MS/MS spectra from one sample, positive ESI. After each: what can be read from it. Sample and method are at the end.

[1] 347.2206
57.0699	8	C4H9+
67.0540	19	C5H7+
79.0536	10	C6H7+
81.0697	29	C6H9+
91.0541	10	C7H7+
93.0697	12	C7H9+
95.0854	35	C7H11+
105.0695	23	C8H9+
107.0851	11	C8H11+
109.1010	10	C8H13+
119.0853	11	C9H11+
121.1010	9	C9H13+
131.0848	8	C10H11+
133.1007	10	C10H13+
143.0854	20	C11H11+
145.1007	11	C11H13+
157.1008	18	C12H13+
159.1167	10	C12H15+
161.0955	19	C11H13O+
169.0999	7	C13H13+
187.1110	8	C13H15O+
251.1783	9	C19H23+
269.1898	11	C19H25O+
293.1896	18	C21H25O+
311.1992	32	C21H27O2+
329.2090	52
329.2465	8
347.2207	100	C21H31O4+ precursor
Assignment: The ion is C21H31O4+. Class: Steroids and steroid derivatives. Estimated probability 1.00. Observed at 0.1 min.
Structure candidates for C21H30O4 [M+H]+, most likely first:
- CC(=O)C1CCC2C3=CC(=O)C4CC(O)CCC4(C)C3C(O)CC12C 0.08
- CC(=O)C1CCC2C3C(=O)C=C4CC(O)CCC4(C)C3C(O)CC12C 0.07
- CC(=O)C1CCC2C3=CC(=O)C4CC(O)C(O)CC4(C)C3CCC12C 0.04
- CC(=O)C1(O)CCC2C3C(=O)C=C4CC(O)CCC4(C)C3CCC21C 0.04
- something else 0.77

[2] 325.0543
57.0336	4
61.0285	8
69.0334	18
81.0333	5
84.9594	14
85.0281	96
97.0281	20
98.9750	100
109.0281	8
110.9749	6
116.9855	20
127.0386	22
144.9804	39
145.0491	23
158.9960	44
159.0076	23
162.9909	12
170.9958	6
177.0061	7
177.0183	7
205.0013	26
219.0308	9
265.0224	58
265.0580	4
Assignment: Fragments with one fitting formula: 145.0491 C6H9O4+, 127.0386 C6H7O3+, 109.0281 C6H5O2+, 97.0281 C5H5O2+, 85.0281 C4H5O2+, 69.0334 C4H5O+, 61.0285 C2H5O2+. Observed at 0.3 min.

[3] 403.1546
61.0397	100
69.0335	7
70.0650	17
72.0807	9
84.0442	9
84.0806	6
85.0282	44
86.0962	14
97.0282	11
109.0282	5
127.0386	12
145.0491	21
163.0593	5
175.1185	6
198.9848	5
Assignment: Fragments with one fitting formula: 145.0491 C6H9O4+, 127.0386 C6H7O3+, 97.0282 C5H5O2+, 86.0962 C5H12N+, 85.0282 C4H5O2+, 84.0806 C5H10N+, 84.0442 C4H6NO+, 72.0807 C4H10N+, 70.0650 C4H8N+, 69.0335 C4H5O+. Often a marker: 70.0650 (proline immonium); isomers are possible. Formula candidates: C13H27N2O12+ 0.36. Observed at 0.4 min.

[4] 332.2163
72.0806	57	C4H10N+
84.0442	9	C4H6NO+
86.0962	100	C5H12N+
102.0547	9	C4H8NO2+
148.0599	5	C5H10NO4+
157.1331	5	C8H17N2O+
162.0755	8	C6H12NO4+
185.1287	5	C9H17N2O2+
185.1643	34	C10H21N2O+
201.0871	4	C8H13N2O4+
213.1591	20	C11H21N2O2+
Assignment: Ion C15H30N3O5+, likely [M+H]+ of C15H29N3O5; structure open. Class: Polypeptides. Estimated probability 0.96. Observed at 0.9 min.
Structure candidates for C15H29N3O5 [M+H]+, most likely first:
- Ile-Ile-Ser, CCC(C)C(N)C(=O)NC(C(=O)NC(CO)C(=O)O)C(C)CC 0.09
- Ile-Leu-Ser, CCC(C)C(N)C(=O)NC(CC(C)C)C(=O)NC(CO)C(=O)O 0.08
- Leu-Ile-Ser, CCC(C)C(NC(=O)C(N)CC(C)C)C(=O)NC(CO)C(=O)O 0.07
- Leu-Leu-Ser, CC(C)CC(N)C(=O)NC(CC(C)C)C(=O)NC(CO)C(=O)O 0.05
- something else 0.71

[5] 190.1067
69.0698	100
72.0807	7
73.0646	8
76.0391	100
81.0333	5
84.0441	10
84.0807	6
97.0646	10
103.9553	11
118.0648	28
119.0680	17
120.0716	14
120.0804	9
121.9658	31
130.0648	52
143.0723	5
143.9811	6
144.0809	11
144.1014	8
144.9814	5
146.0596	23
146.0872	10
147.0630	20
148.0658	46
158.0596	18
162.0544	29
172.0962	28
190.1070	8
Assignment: The ion is C8H16NO4+. Observed at 1.0 min.

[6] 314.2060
55.0543	8	C4H7+
56.0495	5	C3H6N+
67.0541	5	C5H7+
69.0698	4	C5H9+
70.0650	100	C4H8N+
72.0806	69	C4H10N+
83.0601	14	C4H7N2+
84.0441	27	C4H6NO+
84.0805	23	C5H10N+
86.0961	42	C5H12N+
95.0600	14	C5H7N2+
110.0709	83	C5H8N3+
112.0867	5	C5H10N3+
116.0702	26	C5H10NO2+
120.0804	6	C8H10N+
129.1018	10	C6H13N2O+
130.0494	5	C5H8NO3+
132.1016	6	C6H14NO2+
156.0763	15	C6H10N3O2+
169.1330	12	C9H17N2O+
171.1484	9	C9H19N2O+
197.1279	14	C10H17N2O2+
199.1440	7	C10H19N2O2+
201.1228	6	C9H17N2O3+
215.1384	31	C10H19N2O3+
268.2010	18	C14H26N3O2+
314.2065	100	C15H28N3O4+ precursor
Assignment: Tentative composition C15H28N3O4+. Estimated probability 0.57. Observed at 1.3 min.

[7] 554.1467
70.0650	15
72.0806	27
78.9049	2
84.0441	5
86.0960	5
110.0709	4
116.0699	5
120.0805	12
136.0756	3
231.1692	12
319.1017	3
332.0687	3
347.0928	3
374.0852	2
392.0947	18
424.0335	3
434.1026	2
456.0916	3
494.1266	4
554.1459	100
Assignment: Losses from the precursor: C2H4O2 to 494.1266, C6H10O5 to 392.0947. Fragments with one fitting formula: 136.0756 C8H10NO+, 120.0805 C8H10N+, 116.0699 C5H10NO2+, 110.0709 C5H8N3+, 86.0960 C5H12N+, 84.0441 C4H6NO+, 72.0806 C4H10N+, 70.0650 C4H8N+. Often a marker: 120.0805 (phenylalanine immonium), 86.0960 (leucine or isoleucine immonium), 84.0441 (glutamate or glutamine fragment); isomers are possible. Observed at 1.5 min.

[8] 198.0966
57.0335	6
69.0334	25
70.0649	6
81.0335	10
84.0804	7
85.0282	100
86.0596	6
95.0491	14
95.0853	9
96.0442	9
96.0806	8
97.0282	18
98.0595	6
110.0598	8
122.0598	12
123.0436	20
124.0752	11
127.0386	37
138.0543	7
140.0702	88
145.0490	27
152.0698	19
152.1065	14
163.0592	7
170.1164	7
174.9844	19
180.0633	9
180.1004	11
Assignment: Tentative composition C6H16NO6+. Observed at 1.8 min.

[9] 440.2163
70.0650	100	C4H8N+
72.0806	4	C4H10N+
86.0961	12	C5H12N+
104.1067	5	C5H14NO+
120.0804	28	C8H10N+
136.0753	10	C8H10NO+
179.0697	5	C10H11O3+
184.0728	6
196.0963	11	C10H14NO3+
217.1331	31	C13H17N2O+
245.1278	25	C14H17N2O2+
343.1638	9	C19H23N2O4+
440.2167	6	C24H30N3O5+ precursor
Assignment: Ion C24H30N3O5+, likely [M+H]+ of C24H29N3O5; structure open. Class: Carboxylic acids and derivatives. Estimated probability 0.90. Observed at 2.4 min.
Structure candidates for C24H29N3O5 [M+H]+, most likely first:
- COC(=O)C(Cc1ccc(O)cc1)NC(=O)C(Cc1ccccc1)NC(=O)C1CCCN1 (in silico) 0.11
- COc1ccc(CC(NC(=O)C(Cc2ccccc2)NC(=O)C2CCCN2)C(=O)O)cc1 (in silico) 0.08
- something else 0.81

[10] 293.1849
69.0697	9	C5H9+
86.0961	100	C5H12N+
120.0804	80	C8H10N+
146.1171	6	C7H16NO2+
180.1013	57	C10H14NO2+
293.1849	9	C16H25N2O3+ precursor
Assignment: [M+H]+ of C16H24N2O3; probably COC(=O)C(Cc1ccccc1)NC(=O)C(N)CC(C)C or a near isomer. Class: Carboxylic acids and derivatives. Estimated probability 0.70. Observed at 2.4 min.
Structure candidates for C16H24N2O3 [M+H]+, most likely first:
- COC(=O)C(Cc1ccccc1)NC(=O)C(N)CC(C)C 0.70
- something else 0.30

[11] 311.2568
55.0544	27	C4H7+
57.0700	16	C4H9+
67.0542	74	C5H7+
69.0697	33	C5H9+
71.0854	14	C5H11+
79.0540	27	C6H7+
81.0696	89	C6H9+
83.0853	16	C6H11+
85.1009	27	C6H13+
91.0539	18	C7H7+
93.0696	39	C7H9+
95.0852	75	C7H11+
97.1009	15	C7H13+
105.0696	14	C8H9+
107.0852	26	C8H11+
108.0440	27
109.1008	30	C8H13+
113.0957	21	C7H13O+
121.1008	28	C9H13+
123.1164	18	C9H15+
133.1008	23	C10H13+
135.1164	15	C10H15+
149.1320	14	C11H17+
156.0109	21
156.0762	35
261.2205	31	C18H29O+
279.2309	100	C18H31O2+
311.2565	21	C19H35O3+ precursor
Assignment: Tentatively the lipid FA 18:2;O methyl ester (C19H34O3, [M+H]+). Estimated probability 0.64. Observed at 2.8 min.

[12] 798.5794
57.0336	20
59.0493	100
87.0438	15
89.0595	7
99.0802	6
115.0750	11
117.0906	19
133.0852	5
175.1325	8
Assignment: Fragments with one fitting formula: 133.0852 C6H13O3+, 117.0906 C6H13O2+, 115.0750 C6H11O2+, 99.0802 C6H11O+, 89.0595 C4H9O2+, 87.0438 C4H7O2+, 59.0493 C3H7O+, 57.0336 C3H5O+. Observed at 4.0 min.

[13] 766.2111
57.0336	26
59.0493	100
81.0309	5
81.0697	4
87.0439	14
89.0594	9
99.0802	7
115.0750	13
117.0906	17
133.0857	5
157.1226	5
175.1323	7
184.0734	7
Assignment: Fragments with one fitting formula: 117.0906 C6H13O2+, 115.0750 C6H11O2+, 99.0802 C6H11O+, 89.0594 C4H9O2+, 87.0439 C4H7O2+, 59.0493 C3H7O+, 57.0336 C3H5O+. Observed at 4.0 min.

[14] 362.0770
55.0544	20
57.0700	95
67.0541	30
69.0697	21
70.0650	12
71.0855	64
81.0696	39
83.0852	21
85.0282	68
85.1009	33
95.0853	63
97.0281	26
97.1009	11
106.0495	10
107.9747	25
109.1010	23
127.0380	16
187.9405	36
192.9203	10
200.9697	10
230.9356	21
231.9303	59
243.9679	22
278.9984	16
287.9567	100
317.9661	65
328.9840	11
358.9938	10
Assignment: Fragments with one fitting formula: 109.1010 C8H13+, 106.0495 C3H8NO3+, 97.1009 C7H13+, 97.0281 C5H5O2+, 95.0853 C7H11+, 85.1009 C6H13+, 85.0282 C4H5O2+, 83.0852 C6H11+, 81.0696 C6H9+, 71.0855 C5H11+, 70.0650 C4H8N+, 69.0697 C5H9+, 67.0541 C5H7+, 57.0700 C4H9+, 55.0544 C4H7+. Observed at 5.7 min.

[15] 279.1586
57.0700	9	C4H9+
67.0542	13	C5H7+
71.0855	6	C5H11+
81.0698	11	C6H9+
84.9595	5
93.0696	5	C7H9+
95.0853	9	C7H11+
109.1008	5	C8H13+
121.0279	5	C7H5O2+
149.0230	100	C8H5O3+
167.0332	6	C8H7O4+
173.0513	5
201.0457	6
206.9759	6
219.0564	44
224.8979	4
Assignment: Ion C16H23O4+, likely [M+H]+ of C16H22O4; structure open. Class: Benzene and substituted derivatives. Estimated probability 0.92. Observed at 7.5 min.
Structure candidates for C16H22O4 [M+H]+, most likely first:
- Dibutyl phthalate, CCCCOC(=O)c1ccccc1C(=O)OCCCC 0.30
- Diisobutyl phthalate, CC(C)COC(=O)c1ccccc1C(=O)OCC(C)C 0.06
- something else 0.64

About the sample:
Source: Mus musculus
Mass spectrometer: Q Exactive
Sample: method: C8 reverse phase, positive ESI, Q Exactive Plus, ddMS2; material: stomach tissue
Study: Mice GIMap Stomach Positive
Accession: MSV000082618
